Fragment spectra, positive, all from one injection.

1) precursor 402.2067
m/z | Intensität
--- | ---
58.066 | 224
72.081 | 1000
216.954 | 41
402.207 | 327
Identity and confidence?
Candidate ion formulas, none certain: C26H28NO3+ 0.73. Top candidate: [M+H]+ of C26H27NO3. If C26H28NO3+: peaks explained: 72.081 C4H10N+, 58.066 C3H8N+. Retention 12.7 min.

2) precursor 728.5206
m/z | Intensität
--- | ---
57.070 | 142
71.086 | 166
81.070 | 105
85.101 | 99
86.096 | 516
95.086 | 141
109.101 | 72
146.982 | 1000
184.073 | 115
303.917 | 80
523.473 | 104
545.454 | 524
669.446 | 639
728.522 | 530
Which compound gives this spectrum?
C38H76NNaO8P+; most likely C38H76NO8P as [M+Na]+. No structure assigned. Likely class: Glycerophospholipids. Confidence 0.72. Retention 15.7 min.
Peak formulas, by exact mass: 57.070 = C4H9+; 71.086 = C5H11+; 81.070 = C6H9+; 85.101 = C6H13+; 86.096 = C5H12N+; 95.086 = C7H11+; 109.101 = C8H13+; 146.982 = C2H5NaO4P+; 523.473 = C33H63O4+; 545.454 = C33H62NaO4+; 669.446 = C35H67NaO8P+ (loss of C3H9N); 728.522 = precursor

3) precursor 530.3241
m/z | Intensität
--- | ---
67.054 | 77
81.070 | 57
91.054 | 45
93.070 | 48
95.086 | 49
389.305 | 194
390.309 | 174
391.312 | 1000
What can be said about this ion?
Ion formula probably C27H49NO7P+. Retention 17.1 min.

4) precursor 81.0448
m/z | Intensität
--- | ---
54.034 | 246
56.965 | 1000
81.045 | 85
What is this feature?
Precursor loses HCN to 54.034. By mass alone: 54.034 C3H4N+. Retention 20.2 min.

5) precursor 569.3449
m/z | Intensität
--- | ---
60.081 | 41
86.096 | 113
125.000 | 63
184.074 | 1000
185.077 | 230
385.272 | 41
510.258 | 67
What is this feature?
Probably LPC 22:6, C30H50NO7P, as [M+H]+. The selected precursor is its M+1 isotope peak. Confidence 0.70. Retention 16.4 min.

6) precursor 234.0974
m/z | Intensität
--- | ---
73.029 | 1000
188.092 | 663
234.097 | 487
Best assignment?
C9H16NO6+; most likely C9H15NO6 as [M+H]+. No structure assigned. Likely class: Carboxylic acids and derivatives. Confidence 0.72. Retention 15.1 min.
Chance of each structure for C9H15NO6 [M+H]+: 2-[bis(2-formyloxyethyl)amino]ethyl formate, O=COCCN(CCOC=O)CCOC=O (0.07); 3-[bis(2-carboxyethyl)amino]propanoic acid, O=C(O)CCN(CCC(=O)O)CCC(=O)O (0.03); other (0.90)
Peak formulas, by exact mass: 73.029 = C3H5O2+; 188.092 = C8H14NO4+ (loss of CH2O2); 234.097 = precursor

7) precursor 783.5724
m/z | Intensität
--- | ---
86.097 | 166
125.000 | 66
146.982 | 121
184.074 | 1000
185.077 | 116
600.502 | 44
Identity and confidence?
Ion formula probably C42H82NNaO8P+. The selected precursor is its M+1 isotope peak. Confidence 0.65. Retention 19.1 min.

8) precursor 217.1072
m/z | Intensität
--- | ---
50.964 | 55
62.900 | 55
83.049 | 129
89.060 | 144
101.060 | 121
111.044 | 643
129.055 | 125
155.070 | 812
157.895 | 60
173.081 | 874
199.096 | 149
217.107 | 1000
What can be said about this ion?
[M+H]+ of C10H16O5; best candidate, uncertain: Lactone G (AA-DEG), O=C1CCCCC(=O)OCCOCCO1. Confidence 0.61. Retention 7.4 min.
Chance of each structure for C10H16O5 [M+H]+: Lactone G (AA-DEG), O=C1CCCCC(=O)OCCOCCO1 (0.61); other (0.39)
Peak formulas, by exact mass: 83.049 = C5H7O+; 89.060 = C4H9O2+; 101.060 = C5H9O2+; 111.044 = C6H7O2+; 129.055 = C6H9O3+ (loss of C4H8O2); 155.070 = C8H11O3+ (loss of C2H6O2); 173.081 = C8H13O4+ (loss of C2H4O); 199.096 = C10H15O4+ (loss of H2O); 217.107 = precursor

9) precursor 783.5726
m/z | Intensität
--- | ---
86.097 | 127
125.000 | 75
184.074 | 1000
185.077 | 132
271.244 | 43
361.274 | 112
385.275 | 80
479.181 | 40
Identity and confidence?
Ion formula probably C42H82NNaO8P+. The selected precursor is its M+1 isotope peak. Confidence 0.75. Retention 16.1 min.

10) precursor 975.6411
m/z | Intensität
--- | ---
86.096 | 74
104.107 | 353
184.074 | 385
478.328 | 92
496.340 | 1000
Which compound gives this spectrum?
By mass alone: 104.107 C5H14NO+, 86.096 C5H12N+. Retention 17.2 min.

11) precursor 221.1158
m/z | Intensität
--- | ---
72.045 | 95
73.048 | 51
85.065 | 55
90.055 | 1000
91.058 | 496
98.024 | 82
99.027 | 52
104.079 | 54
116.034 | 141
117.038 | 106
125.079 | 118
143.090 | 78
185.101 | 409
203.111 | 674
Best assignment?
By mass alone: 85.065 C5H9O+, 72.045 C3H6NO+. Retention 2.8 min.

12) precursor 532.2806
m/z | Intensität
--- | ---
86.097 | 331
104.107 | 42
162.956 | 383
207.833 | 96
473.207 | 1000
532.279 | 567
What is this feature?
Candidate ion formulas, none certain: C24H48KNO7P+ 0.10. Precursor loses C3H9N to 473.207. By mass alone: 86.097 C5H12N+. Retention 15.9 min.

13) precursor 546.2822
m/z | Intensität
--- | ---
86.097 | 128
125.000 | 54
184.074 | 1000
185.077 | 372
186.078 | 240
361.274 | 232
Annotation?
A weak lead: LPS 20:4, C26H44NO9P, [M+H]+. Confidence 0.67. Retention 16.4 min.
Peak formulas, by exact mass: 86.097 = C5H12N+; 125.000 = C2H6O4P+; 184.074 = C5H15NO4P+; 361.274 = C23H37O3+

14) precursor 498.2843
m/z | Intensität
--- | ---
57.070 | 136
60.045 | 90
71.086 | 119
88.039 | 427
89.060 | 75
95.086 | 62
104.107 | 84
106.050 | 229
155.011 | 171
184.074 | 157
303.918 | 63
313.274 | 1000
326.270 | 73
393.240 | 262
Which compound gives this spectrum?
A weak lead: LPS 16:0, C22H44NO9P, [M+H]+. Confidence 0.60. Retention 17.4 min.
Peak formulas, by exact mass: 57.070 = C4H9+; 60.045 = C2H6NO+; 71.086 = C5H11+; 88.039 = C3H6NO2+; 89.060 = C4H9O2+; 95.086 = C7H11+; 104.107 = C5H14NO+; 106.050 = C3H8NO3+; 155.011 = C3H8O5P+; 184.074 = C5H15NO4P+; 313.274 = C19H37O3+; 326.270 = C19H36NO3+; 393.240 = C19H38O6P+

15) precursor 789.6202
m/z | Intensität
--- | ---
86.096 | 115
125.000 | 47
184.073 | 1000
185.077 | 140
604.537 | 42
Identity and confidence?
Probably PC 36:1, C44H86NO8P, as [M+H]+. The selected precursor is its M+1 isotope peak. Confidence 0.86. Retention 15.8 min.

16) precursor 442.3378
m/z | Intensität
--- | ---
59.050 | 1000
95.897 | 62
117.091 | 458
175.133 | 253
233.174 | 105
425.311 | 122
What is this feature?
[M+NH4]+ of C21H44O8, probably PPG (7), CC(O)COC(C)COC(C)COC(C)COC(C)COC(C)COC(C)CO. Likely class: Organooxygen compounds. Confidence 0.85. Retention 12.3 min.
Chance of each structure for C21H44O8 [M+NH4]+: PPG (7), CC(O)COC(C)COC(C)COC(C)COC(C)COC(C)COC(C)CO (0.85); CC(O)COCC(C)OCC(C)OCC(C)OCC(C)OCC(C)OCC(C)O (0.03); other (0.12)
Peak formulas, by exact mass: 59.050 = C3H7O+; 117.091 = C6H13O2+; 175.133 = C9H19O3+; 233.174 = C12H25O4+; 425.311 = C21H45O8+ (loss of NH3)

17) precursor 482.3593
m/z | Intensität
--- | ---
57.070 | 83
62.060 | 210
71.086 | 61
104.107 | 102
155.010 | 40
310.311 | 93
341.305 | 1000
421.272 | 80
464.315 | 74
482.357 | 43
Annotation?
A weak lead: LPC O-16:0, C24H52NO6P, [M+H]+. Confidence 0.57. Retention 18.2 min.
Peak formulas, by exact mass: 57.070 = C4H9+; 62.060 = C2H8NO+; 71.086 = C5H11+; 104.107 = C5H14NO+; 155.010 = C3H8O5P+; 310.311 = C20H40NO+; 341.305 = C21H41O3+; 482.357 = precursor

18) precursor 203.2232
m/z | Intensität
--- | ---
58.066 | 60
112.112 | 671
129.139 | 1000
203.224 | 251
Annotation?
[M+H]+ of C10H26N4, probably Spermine, NCCCNCCCCNCCCN. Likely class: Organonitrogen compounds. Confidence 0.80. Retention 2.4 min.
Chance of each structure for C10H26N4 [M+H]+: Spermine, NCCCNCCCCNCCCN (0.80); other (0.20)
Peak formulas, by exact mass: 58.066 = C3H8N+; 129.139 = C7H17N2+ (piece *CCCCNCCCN); 203.224 = precursor

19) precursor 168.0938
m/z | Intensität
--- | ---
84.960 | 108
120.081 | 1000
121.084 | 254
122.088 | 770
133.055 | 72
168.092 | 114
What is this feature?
Precursor loses CH2O2 to 122.088. Retention 2.4 min.

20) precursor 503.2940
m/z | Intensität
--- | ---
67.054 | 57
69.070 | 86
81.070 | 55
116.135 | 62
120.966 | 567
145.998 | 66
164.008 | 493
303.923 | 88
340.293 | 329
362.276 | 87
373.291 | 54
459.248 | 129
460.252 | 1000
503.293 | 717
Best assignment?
Ion formula C23H46NNaO7P+; adduct and structure open. The selected precursor is its M+1 isotope peak. Retention 16.9 min.

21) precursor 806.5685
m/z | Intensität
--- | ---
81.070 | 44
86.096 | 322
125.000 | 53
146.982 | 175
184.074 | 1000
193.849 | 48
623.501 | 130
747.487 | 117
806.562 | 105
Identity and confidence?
C46H81NO8P+; most likely C46H80NO8P as [M+H]+. No structure assigned. Likely class: Glycerophospholipids. Confidence 0.85. Retention 16.3 min.
Peak formulas, by exact mass: 81.070 = C6H9+; 86.096 = C5H12N+; 125.000 = C2H6O4P+; 184.074 = C5H15NO4P+; 623.501 = C34H72O7P+; 806.562 = precursor

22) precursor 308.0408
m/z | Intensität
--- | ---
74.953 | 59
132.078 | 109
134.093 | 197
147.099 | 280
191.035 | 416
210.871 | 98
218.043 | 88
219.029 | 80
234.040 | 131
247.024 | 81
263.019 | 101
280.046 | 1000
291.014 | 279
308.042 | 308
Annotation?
Precursor loses NH3 to 291.014, CO to 280.046, CH3NO to 263.019, C2H2O3 to 234.040. Retention 4.0 min.

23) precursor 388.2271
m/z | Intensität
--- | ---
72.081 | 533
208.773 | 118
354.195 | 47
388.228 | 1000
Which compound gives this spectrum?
Tentatively 4-Hydroxytamoxifen, CCC(=C(c1ccc(O)cc1)c1ccc(OCCN(C)C)cc1)c1ccccc1 or a related isomer (C26H29NO2, [M+H]+). Confidence 0.62. Retention 13.3 min.
Chance of each structure for C26H29NO2 [M+H]+: Droloxifene, CCC(=C(c1ccc(OCCN(C)C)cc1)c1cccc(O)c1)c1ccccc1 (0.30); 4-Hydroxytamoxifen, CCC(=C(c1ccc(O)cc1)c1ccc(OCCN(C)C)cc1)c1ccccc1 (0.07); alpha-Hydroxytamoxifen, CC(O)C(=C(c1ccccc1)c1ccc(OCCN(C)C)cc1)c1ccccc1 (0.04); other (0.59)
Peak formulas, by exact mass: 72.081 = C4H10N+; 388.228 = precursor

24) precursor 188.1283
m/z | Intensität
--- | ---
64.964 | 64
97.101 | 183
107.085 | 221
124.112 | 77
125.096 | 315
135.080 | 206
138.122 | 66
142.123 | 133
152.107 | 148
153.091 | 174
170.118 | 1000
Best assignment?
[M+H]+ of C9H17NO3; best candidate, uncertain: 9-amino-9-oxononanoic acid, NC(=O)CCCCCCCC(=O)O. Likely class: Fatty Acyls. Confidence 0.52. Retention 6.6 min.
Chance of each structure for C9H17NO3 [M+H]+: 9-amino-9-oxononanoic acid, NC(=O)CCCCCCCC(=O)O (0.52); 8-amino-7-oxononanoic acid, CC(N)C(=O)CCCCCC(=O)O (0.07); 8-amino-2-methyl-8-oxooctanoic acid, CC(CCCCCC(N)=O)C(=O)O (0.05); other (0.36)
Peak formulas, by exact mass: 97.101 = C7H13+ (loss of C2H5NO3); 107.085 = C8H11+ (loss of CH7NO3); 124.112 = C8H14N+ (loss of CH2O2 + H2O); 125.096 = C8H13O+ (loss of CH5NO2); 135.080 = C9H11O+ (loss of 2 H2O + NH3); 142.123 = C8H16NO+ (loss of CH2O2); 152.107 = C9H14NO+ (loss of 2 H2O); 153.091 = C9H13O2+ (loss of H2O + NH3); 170.118 = C9H16NO2+ (loss of H2O)

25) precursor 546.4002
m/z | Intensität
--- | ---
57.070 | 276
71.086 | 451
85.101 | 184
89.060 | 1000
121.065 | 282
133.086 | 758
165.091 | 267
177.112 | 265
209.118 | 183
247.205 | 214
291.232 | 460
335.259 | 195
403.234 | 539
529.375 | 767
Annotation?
Tentatively CCCCCCCCCc1ccc(OCCOCCOCCOCCOCCOCCOCCO)cc1 or a related isomer (C29H52O8, [M+NH4]+). Likely class: Benzene and substituted derivatives. Confidence 0.52. Retention 17.7 min.
Chance of each structure for C29H52O8 [M+NH4]+: CCCCCCCCCc1ccc(OCCOCCOCCOCCOCCOCCOCCO)cc1 (0.21); CCCCCCC(C)(C)c1ccc(OCCOCCOCCOCCOCCOCCOCCO)cc1 (0.18); other (0.61)
Peak formulas, by exact mass: 57.070 = C4H9+; 71.086 = C5H11+; 85.101 = C6H13+; 121.065 = C8H9O+; 165.091 = C10H13O2+; 209.118 = C12H17O3+; 247.205 = C17H27O+; 291.232 = C19H31O2+; 403.234 = C20H35O8+; 529.375 = C29H53O8+ (loss of NH3)

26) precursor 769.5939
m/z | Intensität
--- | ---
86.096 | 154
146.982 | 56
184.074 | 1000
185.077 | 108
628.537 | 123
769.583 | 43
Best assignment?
Probably PC O-36:4, C44H82NO7P, as [M+H]+. The selected precursor is its M+1 isotope peak. Confidence 0.79. Retention 18.0 min.

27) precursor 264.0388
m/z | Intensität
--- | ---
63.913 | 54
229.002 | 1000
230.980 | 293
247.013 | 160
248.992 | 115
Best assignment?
Precursor loses NH3 to 247.013, H2O + NH3 to 229.002. Retention 2.6 min.

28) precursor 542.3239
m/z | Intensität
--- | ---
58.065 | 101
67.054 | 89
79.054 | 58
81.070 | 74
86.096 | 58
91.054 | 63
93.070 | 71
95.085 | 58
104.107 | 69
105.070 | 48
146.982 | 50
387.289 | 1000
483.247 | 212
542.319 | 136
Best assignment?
C26H50NNaO7P+; most likely C26H50NO7P as [M+Na]+. No structure assigned. Likely class: Glycerophospholipids. A better scan would help confirm this. Confidence 0.82. Retention 16.5 min.
Peak formulas, by exact mass: 58.065 = C3H8N+; 67.054 = C5H7+; 79.054 = C6H7+; 81.070 = C6H9+; 86.096 = C5H12N+; 91.054 = C7H7+; 93.070 = C7H9+; 95.085 = C7H11+; 104.107 = C5H14NO+; 105.070 = C8H9+; 146.982 = C2H5NaO4P+; 387.289 = C25H39O3+; 542.319 = precursor

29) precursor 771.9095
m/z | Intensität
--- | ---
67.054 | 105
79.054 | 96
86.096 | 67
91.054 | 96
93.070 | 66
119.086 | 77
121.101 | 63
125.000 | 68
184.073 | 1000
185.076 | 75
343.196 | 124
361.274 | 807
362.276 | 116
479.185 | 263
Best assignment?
By mass alone: 121.101 C9H13+, 93.070 C7H9+, 91.054 C7H7+, 86.096 C5H12N+, 79.054 C6H7+, 67.054 C5H7+. Retention 16.2 min.

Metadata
Acquired on: Q Exactive HF
Preparation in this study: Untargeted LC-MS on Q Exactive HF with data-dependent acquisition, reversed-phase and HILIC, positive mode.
Sample: run type: pooled QC; method: reversed-phase LC, positive mode, DDA
Data set: Metabolomics Workbench ST001429 - GNPS MYC regulates ribosome biogenesis and mitochondrial gene expression programs through its interaction with Host Cell Factor-1
